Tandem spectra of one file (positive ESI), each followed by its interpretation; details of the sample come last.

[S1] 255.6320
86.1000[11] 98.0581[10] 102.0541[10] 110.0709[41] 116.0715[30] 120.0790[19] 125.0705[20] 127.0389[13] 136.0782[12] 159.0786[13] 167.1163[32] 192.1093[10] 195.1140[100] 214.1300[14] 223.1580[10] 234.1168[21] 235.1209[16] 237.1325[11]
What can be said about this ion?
Not annotated. Elutes at 32 s.

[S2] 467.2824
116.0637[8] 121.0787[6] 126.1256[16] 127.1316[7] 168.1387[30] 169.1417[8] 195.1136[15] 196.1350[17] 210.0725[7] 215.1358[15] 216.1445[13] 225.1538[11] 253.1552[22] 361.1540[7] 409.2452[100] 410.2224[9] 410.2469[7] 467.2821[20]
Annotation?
Low-mass fragments fit 168.1387 C10H18NO+. Elutes at 178 s.

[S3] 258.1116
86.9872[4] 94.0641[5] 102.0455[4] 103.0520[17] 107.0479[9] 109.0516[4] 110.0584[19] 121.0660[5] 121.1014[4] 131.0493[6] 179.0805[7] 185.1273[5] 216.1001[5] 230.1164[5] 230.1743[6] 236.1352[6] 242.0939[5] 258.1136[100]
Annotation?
Ion formula probably C15H16NO3+. Elutes at 172 s.

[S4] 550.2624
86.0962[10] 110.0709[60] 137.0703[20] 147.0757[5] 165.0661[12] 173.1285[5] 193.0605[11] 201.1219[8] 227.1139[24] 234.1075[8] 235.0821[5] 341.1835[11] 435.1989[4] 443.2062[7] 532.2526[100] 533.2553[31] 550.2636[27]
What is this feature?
Precursor loses H2O to 532.2526. Low-mass fragments fit 86.0962 C5H12N+. Elutes at 135 s.

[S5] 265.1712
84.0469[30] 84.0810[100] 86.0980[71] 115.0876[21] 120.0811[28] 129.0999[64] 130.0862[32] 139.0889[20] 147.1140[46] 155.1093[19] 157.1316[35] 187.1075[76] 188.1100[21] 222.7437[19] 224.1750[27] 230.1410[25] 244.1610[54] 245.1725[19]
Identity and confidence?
Low-mass fragments fit 120.0811 C8H10N+, 84.0810 C5H10N+. Commonly read as 120.0811 (phenylalanine immonium), 84.0810 (lysine or pipecolate immonium), though other structures fit. Elutes at 58 s.

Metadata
Organism listed for the study: Homo sapiens
Instrument: maXis
Material: culture supernatant
Setting: aerobic
Extract: SPE, 100% methanol elution
Strain: Klebsiella oxytoca MIT 10-5248
Method: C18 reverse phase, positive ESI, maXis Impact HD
Medium: tryptic soy broth
Title: HMP cultures full set
